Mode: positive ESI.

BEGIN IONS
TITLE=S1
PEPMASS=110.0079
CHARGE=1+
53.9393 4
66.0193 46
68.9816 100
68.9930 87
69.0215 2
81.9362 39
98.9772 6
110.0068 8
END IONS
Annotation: Ion formula probably CH4NO5+. Much of the strong signal is not assigned to this ion. RT = 51 s

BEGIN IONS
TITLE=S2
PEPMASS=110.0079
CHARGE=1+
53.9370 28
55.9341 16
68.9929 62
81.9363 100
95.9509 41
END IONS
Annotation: Reads as inorganic or metal-containing ion. Confidence 0.80. RT = 51 s

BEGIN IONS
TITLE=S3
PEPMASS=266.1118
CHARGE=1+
70.0647 6 C4H8N+ loss of C8H8N2O4
90.1112 1
121.0820 2
178.0850 2 C10H12NO2+ loss of C2H4N2O2
202.0968 5 C11H12N3O+ loss of CH2O2 + H2O
220.0687 1
220.1055 10 C11H14N3O2+ loss of CH2O2
223.0885 2
230.0178 2
236.1017 12 C11H14N3O3+ loss of CH2O
247.1294 1
248.1027 35 C12H14N3O3+ loss of H2O
249.1059 3
249.1773 1
266.1126 100 C12H16N3O4+ precursor
END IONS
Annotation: Ion C12H16N3O4+, likely [M+H]+ of C12H15N3O4; structure open. Confidence 0.74. RT = 52 s

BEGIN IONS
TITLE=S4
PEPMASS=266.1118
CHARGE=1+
41.0369 35 C3H5+
43.0406 15
43.0536 25 C3H7+
53.0371 25 C4H5+
55.9332 17
65.0382 20 C5H5+
68.0489 100 C4H6N+ loss of C8H10N2O4
70.0649 100 C4H8N+ loss of C8H8N2O4
78.0329 97 C5H4N+ loss of C7H12N2O4
80.0483 32 C5H6N+ loss of C7H10N2O4
81.0332 44 C5H5O+ loss of C7H11N3O3
82.0622 10
95.0594 18 C5H7N2+ loss of C7H9NO4
96.0663 30
105.0683 19 C8H9+ loss of C4H7N3O4
106.0271 14 C6H4NO+ loss of C6H12N2O3
109.0409 11 C5H5N2O+ loss of C7H11NO3
121.0743 11 C7H9N2+ loss of C5H7NO4
133.0752 26 C8H9N2+ loss of C4H7NO4
134.0704 13 C7H8N3+ loss of C5H8O4
150.0631 12
164.0801 35 C8H10N3O+ loss of C4H6O3
176.0819 11 C9H10N3O+ loss of C3H6O3
177.0693 23
177.0883 26 C6H13N2O4+ loss of C6H3N
190.0949 12
201.0903 18
202.0959 13 C11H12N3O+ loss of CH2O2 + H2O
END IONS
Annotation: Ion C12H16N3O4+, likely [M+H]+ of C12H15N3O4; structure open. Confidence 0.90. RT = 52 s.
Ranked candidates for C12H15N3O4 [M+H]+: CC#Cc1cn(C2CC(O)C(CO)O2)c(=O)nc1N: 0.10; other: 0.90

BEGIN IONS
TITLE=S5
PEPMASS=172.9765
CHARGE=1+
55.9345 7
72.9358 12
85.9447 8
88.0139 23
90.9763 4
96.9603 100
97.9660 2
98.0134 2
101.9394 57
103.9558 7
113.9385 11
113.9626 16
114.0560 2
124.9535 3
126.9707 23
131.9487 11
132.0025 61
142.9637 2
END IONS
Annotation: Reads as inorganic or metal-containing ion. Confidence 0.80. RT = 52 s

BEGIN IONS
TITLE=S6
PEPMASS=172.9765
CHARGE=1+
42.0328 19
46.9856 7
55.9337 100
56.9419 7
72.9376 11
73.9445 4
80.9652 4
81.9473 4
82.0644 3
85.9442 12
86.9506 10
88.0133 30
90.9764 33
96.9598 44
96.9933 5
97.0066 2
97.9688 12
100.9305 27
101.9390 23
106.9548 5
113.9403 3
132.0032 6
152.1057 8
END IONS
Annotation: Reads as inorganic or metal-containing ion. Confidence 0.80. RT = 52 s

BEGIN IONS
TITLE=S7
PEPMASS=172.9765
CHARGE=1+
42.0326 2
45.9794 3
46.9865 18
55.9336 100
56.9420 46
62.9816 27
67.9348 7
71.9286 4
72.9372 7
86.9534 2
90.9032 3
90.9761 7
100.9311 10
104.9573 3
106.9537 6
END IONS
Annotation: Reads as inorganic or metal-containing ion. Confidence 0.80. RT = 52 s

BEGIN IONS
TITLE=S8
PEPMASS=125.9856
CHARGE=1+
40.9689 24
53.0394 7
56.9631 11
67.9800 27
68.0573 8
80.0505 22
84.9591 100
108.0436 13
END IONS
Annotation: Reads as inorganic or metal-containing ion. A better scan would help confirm this. Confidence 0.78. RT = 53 s

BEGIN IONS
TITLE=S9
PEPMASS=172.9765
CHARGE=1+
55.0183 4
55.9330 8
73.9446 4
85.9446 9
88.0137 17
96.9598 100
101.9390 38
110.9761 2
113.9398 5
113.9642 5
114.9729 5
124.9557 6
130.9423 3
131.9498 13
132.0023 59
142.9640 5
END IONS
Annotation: Reads as inorganic or metal-containing ion. Confidence 0.80. RT = 54 s

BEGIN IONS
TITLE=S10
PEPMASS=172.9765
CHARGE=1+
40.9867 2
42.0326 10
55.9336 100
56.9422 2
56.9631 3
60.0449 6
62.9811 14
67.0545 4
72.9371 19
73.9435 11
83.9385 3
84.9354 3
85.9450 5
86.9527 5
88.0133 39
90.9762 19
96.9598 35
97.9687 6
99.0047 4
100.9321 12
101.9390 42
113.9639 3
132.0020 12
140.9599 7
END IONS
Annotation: Reads as inorganic or metal-containing ion. Confidence 0.80. RT = 55 s

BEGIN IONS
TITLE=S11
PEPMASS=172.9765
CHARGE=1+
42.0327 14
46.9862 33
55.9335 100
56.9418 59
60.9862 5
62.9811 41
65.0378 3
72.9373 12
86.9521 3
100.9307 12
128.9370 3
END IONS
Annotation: Reads as inorganic or metal-containing ion. Confidence 0.80. RT = 55 s

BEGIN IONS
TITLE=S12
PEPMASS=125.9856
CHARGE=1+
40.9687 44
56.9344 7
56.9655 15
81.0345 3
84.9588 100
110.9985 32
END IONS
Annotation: Reads as inorganic or metal-containing ion. Confidence 0.80. RT = 55 s

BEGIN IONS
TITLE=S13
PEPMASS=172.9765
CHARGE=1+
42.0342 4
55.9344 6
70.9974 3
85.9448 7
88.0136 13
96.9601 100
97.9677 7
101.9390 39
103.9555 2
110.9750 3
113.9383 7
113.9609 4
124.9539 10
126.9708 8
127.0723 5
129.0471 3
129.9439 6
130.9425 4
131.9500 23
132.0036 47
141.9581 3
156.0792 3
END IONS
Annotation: Reads as inorganic or metal-containing ion. Confidence 0.80. RT = 56 s

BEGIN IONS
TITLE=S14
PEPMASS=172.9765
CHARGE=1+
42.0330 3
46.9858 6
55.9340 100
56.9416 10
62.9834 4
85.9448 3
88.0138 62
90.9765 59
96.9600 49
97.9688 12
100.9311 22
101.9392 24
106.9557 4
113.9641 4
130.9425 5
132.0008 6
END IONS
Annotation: Reads as inorganic or metal-containing ion. Confidence 0.80. RT = 57 s

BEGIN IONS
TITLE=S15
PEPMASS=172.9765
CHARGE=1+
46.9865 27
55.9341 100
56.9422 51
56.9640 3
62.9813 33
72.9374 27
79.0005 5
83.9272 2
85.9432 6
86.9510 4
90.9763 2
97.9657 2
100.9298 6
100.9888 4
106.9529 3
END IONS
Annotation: Reads as inorganic or metal-containing ion. Confidence 0.80. RT = 57 s

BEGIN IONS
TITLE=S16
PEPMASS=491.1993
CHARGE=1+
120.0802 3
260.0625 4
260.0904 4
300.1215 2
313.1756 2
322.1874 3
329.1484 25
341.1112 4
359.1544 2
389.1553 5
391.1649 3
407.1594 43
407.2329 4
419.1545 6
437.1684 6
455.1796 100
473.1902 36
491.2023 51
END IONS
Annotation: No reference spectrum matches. Formula candidates: C28H31N2O4S+ (93% of fragment height); C24H31N2O9+ (89% of fragment height). Neutral losses: H2O to 473.1902, 2 H2O to 455.1796, C6H10O5 to 329.1484. RT = 57 s

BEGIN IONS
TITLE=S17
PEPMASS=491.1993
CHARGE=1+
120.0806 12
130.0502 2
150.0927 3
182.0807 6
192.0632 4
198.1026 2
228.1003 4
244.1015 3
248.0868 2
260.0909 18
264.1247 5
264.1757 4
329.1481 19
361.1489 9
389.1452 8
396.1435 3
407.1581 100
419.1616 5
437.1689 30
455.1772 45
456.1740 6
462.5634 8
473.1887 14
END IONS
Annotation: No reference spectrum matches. Formula candidates: C28H31N2O4S+ (92% of fragment height); C24H31N2O9+ (92% of fragment height). Neutral losses: H2O to 473.1887, 2 H2O to 455.1772, 3 H2O to 437.1689, C6H10O5 to 329.1481. RT = 57 s

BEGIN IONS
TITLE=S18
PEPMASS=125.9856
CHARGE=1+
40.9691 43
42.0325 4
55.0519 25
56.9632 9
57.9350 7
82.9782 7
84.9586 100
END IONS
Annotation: Reads as inorganic or metal-containing ion. A better scan would help confirm this. Confidence 0.78. RT = 57 s

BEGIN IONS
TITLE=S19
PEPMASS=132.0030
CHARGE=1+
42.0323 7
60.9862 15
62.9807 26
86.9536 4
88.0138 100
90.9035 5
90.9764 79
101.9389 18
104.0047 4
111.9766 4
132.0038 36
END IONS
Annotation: Reads as inorganic or metal-containing ion. A better scan would help confirm this. Confidence 0.78. RT = 58 s

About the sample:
Source: Penicillium atrosanguineum
Mass spectrometer: 6545 Q-TOF LC/MS
Time: 11 days
Medium: PDB MP
Extract: methanol 1:1
Strain: 34669
Genotype: wild type
Dataset: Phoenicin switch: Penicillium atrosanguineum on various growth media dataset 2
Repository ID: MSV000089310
